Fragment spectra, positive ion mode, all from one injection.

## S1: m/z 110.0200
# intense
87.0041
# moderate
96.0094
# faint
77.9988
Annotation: Reads as magnesium adduct ion (MgC2H4N3O+). Elutes at 9.7 min.

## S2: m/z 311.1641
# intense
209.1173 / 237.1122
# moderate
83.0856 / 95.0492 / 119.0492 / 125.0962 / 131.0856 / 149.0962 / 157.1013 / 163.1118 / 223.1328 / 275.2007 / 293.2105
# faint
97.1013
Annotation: Tentative composition C20H23O3+. A better scan would help confirm this. Elutes at 9.6 min.
Peak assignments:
  223.1328: C13H19O3+ (loss of C7H4)
  209.1173: C12H17O3+ (loss of C8H6)
  163.1118: C11H15O+ (loss of C9H8O2)
  157.1013: C12H13+ (loss of C8H10O3)
  149.0962: C10H13O+ (loss of C10H10O2)
  131.0856: C10H11+ (loss of C10H12O3)
  125.0962: C8H13O+ (loss of C12H10O2)
  119.0492: C8H7O+ (loss of C12H16O2)
  97.1013: C7H13+
  95.0492: C6H7O+
  83.0856: C6H11+

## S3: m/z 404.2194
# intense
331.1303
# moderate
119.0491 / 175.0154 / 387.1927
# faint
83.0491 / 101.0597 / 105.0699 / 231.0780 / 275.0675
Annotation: Reads as metal adduct ion. Elutes at 9.9 min.

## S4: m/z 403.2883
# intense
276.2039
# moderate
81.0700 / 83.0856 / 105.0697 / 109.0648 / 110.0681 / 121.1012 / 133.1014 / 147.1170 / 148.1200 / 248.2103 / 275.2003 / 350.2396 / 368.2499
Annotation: The ion is C21H40NO6+. What was isolated is the M+1 isotope of that ion. Elutes at 9.4 min.

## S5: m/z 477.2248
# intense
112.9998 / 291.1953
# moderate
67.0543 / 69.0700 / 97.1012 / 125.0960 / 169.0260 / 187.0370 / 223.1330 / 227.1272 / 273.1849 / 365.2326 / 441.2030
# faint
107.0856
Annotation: Candidate ion formulas, none certain: C22H38O9P+, score 0.79; C27H34NaO6+, score 0.19. Top candidate: [M+H]+ of C22H37O9P. If C22H38O9P+: fragments: 441.2030 C22H34O7P+, 365.2326 C21H33O5+, 291.1953 C18H27O3+, 273.1849 C18H25O2+, 227.1272 C12H19O4+, 223.1330 C13H19O3+, 187.0370 C4H12O6P+, 169.0260 C4H10O5P+, 125.0960 C8H13O+, 112.9998 CH6O4P+, 107.0856 C8H11+, 97.1012 C7H13+, 69.0700 C5H9+, 67.0543 C5H7+. Losses from the precursor: 2 H2O to 441.2030. Elutes at 9.0 min.

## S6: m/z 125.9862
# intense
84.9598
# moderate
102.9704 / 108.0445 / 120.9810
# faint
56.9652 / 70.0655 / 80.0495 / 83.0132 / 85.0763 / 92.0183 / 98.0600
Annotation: Reads as calcium adduct ion (CaC3H4NO2+). Elutes at 9.6 min.

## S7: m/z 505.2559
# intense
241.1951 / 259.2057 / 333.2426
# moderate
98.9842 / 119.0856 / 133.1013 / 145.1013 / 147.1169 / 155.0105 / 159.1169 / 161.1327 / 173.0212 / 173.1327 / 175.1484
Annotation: Likely the lipid LPG 18:4 (C24H41O9P, [M+H]+). Elutes at 9.1 min.
Peak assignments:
  333.2426: C21H33O3+ (loss of C3H9O6P)
  259.2057: C18H27O+
  241.1951: C18H25+
  175.1484: C13H19+
  173.1327: C13H17+
  173.0212: C3H10O6P+
  161.1327: C12H17+
  159.1169: C12H15+
  155.0105: C3H8O5P+
  147.1169: C11H15+
  145.1013: C11H13+
  133.1013: C10H13+
  119.0856: C9H11+
  98.9842: H4O4P+

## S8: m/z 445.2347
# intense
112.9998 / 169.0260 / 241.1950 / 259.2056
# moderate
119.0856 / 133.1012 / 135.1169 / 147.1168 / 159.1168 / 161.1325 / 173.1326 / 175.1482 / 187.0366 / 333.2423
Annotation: C22H38O7P+; most likely C22H37O7P as [M+H]+. No structure assigned. Elutes at 9.8 min.
Peak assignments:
  333.2423: C21H33O3+ (loss of CH5O4P)
  259.2056: C18H27O+ (loss of C4H11O6P)
  241.1950: C18H25+
  187.0366: C4H12O6P+
  175.1482: C13H19+
  173.1326: C13H17+
  169.0260: C4H10O5P+
  161.1325: C12H17+
  159.1168: C12H15+
  147.1168: C11H15+
  135.1169: C10H15+
  133.1012: C10H13+
  119.0856: C9H11+
  112.9998: CH6O4P+
Possible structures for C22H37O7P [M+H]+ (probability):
  CCC=CCC=CCC=CCC=CCCCCC(=O)OCC(O)COP(=O)(O)OC (in silico): 0.08
  CCC=CCC=CCC=CCC=CCCCCC(=O)OC(CO)COP(=O)(O)OC (in silico): 0.03
  none of these: 0.89

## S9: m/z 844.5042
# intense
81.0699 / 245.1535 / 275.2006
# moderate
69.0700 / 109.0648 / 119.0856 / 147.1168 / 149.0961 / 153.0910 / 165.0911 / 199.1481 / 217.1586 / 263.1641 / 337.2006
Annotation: Tentative composition C43H74NO15+. Elutes at 10.0 min.
Peak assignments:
  337.2006: C19H29O5+
  275.2006: C18H27O2+
  263.1641: C16H23O3+
  245.1535: C16H21O2+
  217.1586: C15H21O+
  199.1481: C15H19+
  165.0911: C10H13O2+
  153.0910: C9H13O2+
  149.0961: C10H13O+
  147.1168: C11H15+
  119.0856: C9H11+
  109.0648: C7H9O+
  81.0699: C6H9+
  69.0700: C5H9+

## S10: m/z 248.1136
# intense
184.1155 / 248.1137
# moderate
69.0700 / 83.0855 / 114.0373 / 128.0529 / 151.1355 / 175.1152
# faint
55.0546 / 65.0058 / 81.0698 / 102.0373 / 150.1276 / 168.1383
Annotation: Likely 1-isothiocyanato-9-(methylsulfinyl)nonane, C[S+]([O-])CCCCCCCCCN=C=S (C11H21NOS2, [M+H]+). Likely class: Sulfoxides. Elutes at 9.4 min.
Peak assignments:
  248.1137: C11H22NOS2+ precursor
  184.1155: C10H18NS+ (loss of CH4OS)
  175.1152: C9H19OS+ (loss of C2H3NS)
  168.1383: C10H18NO+ (loss of CH4S2)
  150.1276: C10H16N+ (loss of CH6OS2)
  128.0529: C6H10NS+ (loss of C5H12OS)
  114.0373: C5H8NS+ (loss of C6H14OS)
  102.0373: C4H8NS+ (loss of C7H14OS)
  83.0855: C6H11+ (loss of C5H11NOS2)
  81.0698: C6H9+ (loss of C5H13NOS2)
  69.0700: C5H9+ (loss of C6H13NOS2)
  65.0058: CH5OS+ (loss of C10H17NS)
  55.0546: C4H7+ (loss of C7H15NOS2)
Possible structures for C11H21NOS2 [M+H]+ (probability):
  1-isothiocyanato-9-(methylsulfinyl)nonane, C[S+]([O-])CCCCCCCCCN=C=S: 0.74
  none of these: 0.26

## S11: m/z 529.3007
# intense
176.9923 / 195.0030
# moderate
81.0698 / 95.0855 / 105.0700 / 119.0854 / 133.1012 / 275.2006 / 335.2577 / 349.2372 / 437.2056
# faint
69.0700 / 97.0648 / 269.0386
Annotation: Tentative composition C27H45O10+. Another ion of the same compound would help confirm this. Some main peaks are unassigned, so the spectrum may be mixed. Elutes at 8.9 min.

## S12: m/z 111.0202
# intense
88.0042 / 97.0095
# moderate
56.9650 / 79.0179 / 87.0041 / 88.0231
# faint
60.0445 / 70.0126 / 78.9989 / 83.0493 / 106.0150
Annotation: No annotation. Elutes at 9.1 min.

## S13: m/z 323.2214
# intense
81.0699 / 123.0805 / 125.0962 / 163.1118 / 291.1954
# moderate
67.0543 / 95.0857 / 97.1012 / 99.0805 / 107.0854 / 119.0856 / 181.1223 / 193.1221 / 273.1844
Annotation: Tentatively the lipid FA 18:4;O2 methyl ester (C19H30O4, [M+H]+). Elutes at 9.8 min.
Peak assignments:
  291.1954: C18H27O3+ (loss of CH4O)
  273.1844: C18H25O2+ (loss of CH6O2)
  193.1221: C12H17O2+ (loss of C7H14O2)
  181.1223: C11H17O2+ (loss of C8H14O2)
  163.1118: C11H15O+ (loss of C8H16O3)
  125.0962: C8H13O+ (loss of C11H18O3)
  123.0805: C8H11O+
  119.0856: C9H11+
  107.0854: C8H11+
  99.0805: C6H11O+
  97.1012: C7H13+
  95.0857: C7H11+
  81.0699: C6H9+
  67.0543: C5H7+

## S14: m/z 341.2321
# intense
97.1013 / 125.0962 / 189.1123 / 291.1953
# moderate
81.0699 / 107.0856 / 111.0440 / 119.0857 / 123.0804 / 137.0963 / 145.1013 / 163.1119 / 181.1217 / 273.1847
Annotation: Tentatively the lipid FA 18:3;O3 methyl ester (C19H32O5, [M+H]+). Elutes at 9.2 min.
Peak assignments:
  291.1953: C18H27O3+ (loss of CH6O2)
  273.1847: C18H25O2+ (loss of CH8O3)
  189.1123: C9H17O4+ (loss of C10H16O)
  181.1217: C11H17O2+ (loss of C8H16O3)
  163.1119: C11H15O+ (loss of C8H18O4)
  145.1013: C11H13+ (loss of C8H20O5)
  137.0963: C9H13O+
  125.0962: C8H13O+
  123.0804: C8H11O+
  119.0857: C9H11+
  111.0440: C6H7O2+
  107.0856: C8H11+
  97.1013: C7H13+
  81.0699: C6H9+

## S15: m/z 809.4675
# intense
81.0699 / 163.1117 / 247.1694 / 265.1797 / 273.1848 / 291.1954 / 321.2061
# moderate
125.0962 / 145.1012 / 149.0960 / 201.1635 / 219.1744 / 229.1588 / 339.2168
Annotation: C43H69O14+; most likely C43H68O14 as [M+H]+. No structure assigned. Elutes at 10.0 min.
Peak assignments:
  339.2168: C19H31O5+
  321.2061: C19H29O4+
  291.1954: C18H27O3+
  273.1848: C18H25O2+
  265.1797: C16H25O3+
  247.1694: C16H23O2+
  229.1588: C16H21O+
  219.1744: C15H23O+
  201.1635: C15H21+
  163.1117: C11H15O+
  149.0960: C10H13O+
  145.1012: C11H13+
  125.0962: C8H13O+
  81.0699: C6H9+

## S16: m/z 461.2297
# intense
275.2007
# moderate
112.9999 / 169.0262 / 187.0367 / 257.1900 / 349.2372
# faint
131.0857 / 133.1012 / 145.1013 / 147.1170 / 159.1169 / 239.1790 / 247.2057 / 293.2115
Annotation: Candidate ion formulas, none certain: C22H38O8P+, score 0.87; C27H34NaO5+, score 0.10. Top candidate: [M+H]+ of C22H37O8P. If C22H38O8P+: main product ions: 349.2372 C21H33O4+, 293.2115 C18H29O3+, 275.2007 C18H27O2+, 257.1900 C18H25O+, 247.2057 C17H27O+, 239.1790 C18H23+, 187.0367 C4H12O6P+, 169.0262 C4H10O5P+, 159.1169 C12H15+, 147.1170 C11H15+, 145.1013 C11H13+, 133.1012 C10H13+, 131.0857 C10H11+, 112.9999 CH6O4P+. Elutes at 9.2 min.

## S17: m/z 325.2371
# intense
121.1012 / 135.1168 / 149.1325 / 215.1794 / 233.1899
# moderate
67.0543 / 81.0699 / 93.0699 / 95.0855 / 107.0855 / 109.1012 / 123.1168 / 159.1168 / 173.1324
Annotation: Likely the lipid MG 16:3 (C19H32O4, [M+H]+). Elutes at 9.9 min.
Peak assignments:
  233.1899: C16H25O+ (loss of C3H8O3)
  215.1794: C16H23+ (loss of C3H10O4)
  173.1324: C13H17+ (loss of C6H16O4)
  159.1168: C12H15+ (loss of C7H18O4)
  149.1325: C11H17+ (loss of C8H16O4)
  135.1168: C10H15+ (loss of C9H18O4)
  123.1168: C9H15+
  121.1012: C9H13+
  109.1012: C8H13+
  107.0855: C8H11+
  95.0855: C7H11+
  93.0699: C7H9+
  81.0699: C6H9+
  67.0543: C5H7+

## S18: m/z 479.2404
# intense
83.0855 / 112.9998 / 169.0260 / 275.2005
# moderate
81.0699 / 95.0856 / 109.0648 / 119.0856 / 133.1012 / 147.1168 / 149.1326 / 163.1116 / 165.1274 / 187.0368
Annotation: Candidate ion formulas, none certain: C22H40O9P+, score 0.82; C27H36NaO6+, score 0.12. Top candidate: [M+H]+ of C22H39O9P. If C22H40O9P+: peaks explained: 275.2005 C18H27O2+, 187.0368 C4H12O6P+, 169.0260 C4H10O5P+, 165.1274 C11H17O+, 163.1116 C11H15O+, 149.1326 C11H17+, 147.1168 C11H15+, 133.1012 C10H13+, 119.0856 C9H11+, 112.9998 CH6O4P+, 109.0648 C7H9O+, 95.0856 C7H11+, 83.0855 C6H11+, 81.0699 C6H9+. Elutes at 8.8 min.

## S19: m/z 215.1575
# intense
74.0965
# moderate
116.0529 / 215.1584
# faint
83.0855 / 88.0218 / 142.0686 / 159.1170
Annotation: Likely 3-cyclohexyl-1,1-diethylthiourea, CCN(CC)C(=S)NC1CCCCC1 (C11H22N2S, [M+H]+). Likely class: Thioureas. Elutes at 9.7 min.
Peak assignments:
  215.1584: C11H23N2S+ precursor
  116.0529: C5H10NS+ (loss of C6H13N)
  83.0855: C6H11+ (loss of C5H12N2S)
  74.0965: C4H12N+ (loss of C7H11NS)
Possible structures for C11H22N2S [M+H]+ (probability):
  3-cyclohexyl-1,1-diethylthiourea, CCN(CC)C(=S)NC1CCCCC1: 0.77
  none of these: 0.23

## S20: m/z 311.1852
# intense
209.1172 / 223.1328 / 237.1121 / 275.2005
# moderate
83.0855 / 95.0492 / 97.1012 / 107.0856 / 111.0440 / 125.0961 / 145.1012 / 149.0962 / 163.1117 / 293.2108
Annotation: C17H27O5+; most likely C17H26O5 as [M+H]+. No structure assigned. Elutes at 9.6 min.
Peak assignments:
  237.1121: C13H17O4+ (loss of C4H10O)
  223.1328: C13H19O3+ (loss of C4H8O2)
  209.1172: C12H17O3+ (loss of C5H10O2)
  163.1117: C11H15O+ (loss of C6H12O4)
  149.0962: C10H13O+ (loss of C7H14O4)
  145.1012: C11H13+ (loss of C6H14O5)
  125.0961: C8H13O+ (loss of C9H14O4)
  111.0440: C6H7O2+
  107.0856: C8H11+
  97.1012: C7H13+
  95.0492: C6H7O+
  83.0855: C6H11+

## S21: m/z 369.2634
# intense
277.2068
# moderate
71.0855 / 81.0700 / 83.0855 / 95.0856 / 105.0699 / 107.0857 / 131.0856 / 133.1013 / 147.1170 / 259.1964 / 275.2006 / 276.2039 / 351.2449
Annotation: Tentative composition C21H37O5+. Elutes at 9.8 min.
Peak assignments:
  275.2006: C18H27O2+ (loss of C3H10O3)
  147.1170: C11H15+
  133.1013: C10H13+
  131.0856: C10H11+
  107.0857: C8H11+
  105.0699: C8H9+
  95.0856: C7H11+
  83.0855: C6H11+
  81.0700: C6H9+
  71.0855: C5H11+

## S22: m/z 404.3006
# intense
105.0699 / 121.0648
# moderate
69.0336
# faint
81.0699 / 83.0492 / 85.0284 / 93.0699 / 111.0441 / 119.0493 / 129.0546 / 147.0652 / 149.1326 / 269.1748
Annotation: C21H42NO6+; most likely C21H38O6 as [M+NH4]+. No structure assigned. Elutes at 9.5 min.
Peak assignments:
  147.0652: C6H11O4+
  129.0546: C6H9O3+
  121.0648: C8H9O+
  111.0441: C6H7O2+
  105.0699: C8H9+
  93.0699: C7H9+
  69.0336: C4H5O+

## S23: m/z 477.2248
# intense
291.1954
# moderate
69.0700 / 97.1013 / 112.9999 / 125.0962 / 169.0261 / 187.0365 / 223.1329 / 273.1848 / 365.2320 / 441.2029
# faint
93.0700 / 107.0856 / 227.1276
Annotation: Candidate ion formulas, none certain: C22H38O9P+, score 0.80; C27H34NaO6+, score 0.18. Top candidate: [M+H]+ of C22H37O9P. If C22H38O9P+: peaks explained: 441.2029 C22H34O7P+, 365.2320 C21H33O5+, 291.1954 C18H27O3+, 273.1848 C18H25O2+, 227.1276 C12H19O4+, 223.1329 C13H19O3+, 187.0365 C4H12O6P+, 169.0261 C4H10O5P+, 125.0962 C8H13O+, 112.9999 CH6O4P+, 107.0856 C8H11+, 97.1013 C7H13+, 93.0700 C7H9+, 69.0700 C5H9+. Losses from the precursor: 2 H2O to 441.2029. Elutes at 9.4 min.

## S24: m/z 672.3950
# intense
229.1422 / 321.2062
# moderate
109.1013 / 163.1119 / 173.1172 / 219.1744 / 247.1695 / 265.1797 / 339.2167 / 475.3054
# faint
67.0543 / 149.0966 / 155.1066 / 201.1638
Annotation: Tentative composition C34H58NO12+. Elutes at 9.5 min.
Peak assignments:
  475.3054: C28H43O6+ (loss of C6H15NO6)
  339.2167: C19H31O5+
  321.2062: C19H29O4+
  265.1797: C16H25O3+
  247.1695: C16H23O2+
  219.1744: C15H23O+
  201.1638: C15H21+
  173.1172: C9H17O3+
  163.1119: C11H15O+
  155.1066: C9H15O2+
  149.0966: C10H13O+
  109.1013: C8H13+
  67.0543: C5H7+

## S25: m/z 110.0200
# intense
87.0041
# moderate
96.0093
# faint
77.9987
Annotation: Reads as magnesium adduct ion (MgC2H4N3O+). Elutes at 9.2 min.

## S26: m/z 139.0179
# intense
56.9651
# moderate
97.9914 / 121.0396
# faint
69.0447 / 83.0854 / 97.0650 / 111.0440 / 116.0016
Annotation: Reads as calcium adduct ion (CaC4H7N2O+). A better scan would help confirm this. Elutes at 9.3 min.

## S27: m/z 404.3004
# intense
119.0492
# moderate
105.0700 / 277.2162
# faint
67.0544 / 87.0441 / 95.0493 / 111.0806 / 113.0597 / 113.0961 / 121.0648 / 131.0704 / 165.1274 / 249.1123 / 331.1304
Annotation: Tentative composition C21H42NO6+. The call may need more than this one scan. Elutes at 9.9 min.
Peak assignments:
  277.2162: C18H29O2+ (loss of C3H13NO4)
  131.0704: C6H11O3+
  121.0648: C8H9O+
  119.0492: C8H7O+
  113.0597: C6H9O2+
  111.0806: C7H11O+
  105.0700: C8H9+

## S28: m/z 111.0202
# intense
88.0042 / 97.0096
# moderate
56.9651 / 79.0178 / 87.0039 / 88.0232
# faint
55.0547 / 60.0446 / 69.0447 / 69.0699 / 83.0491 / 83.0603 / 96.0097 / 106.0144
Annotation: Not annotated. Elutes at 9.9 min.

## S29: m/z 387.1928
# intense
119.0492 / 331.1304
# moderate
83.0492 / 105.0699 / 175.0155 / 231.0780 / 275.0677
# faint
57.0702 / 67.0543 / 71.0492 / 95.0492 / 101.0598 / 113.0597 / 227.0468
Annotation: Tentative composition C21H27N2O5+. A better scan would help confirm this. Elutes at 9.9 min.

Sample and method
Sample origin: Arabidopsis thaliana
Instrument: Q Exactive
Genotype: tt4-2 mutant expressing kava SPS1
Study: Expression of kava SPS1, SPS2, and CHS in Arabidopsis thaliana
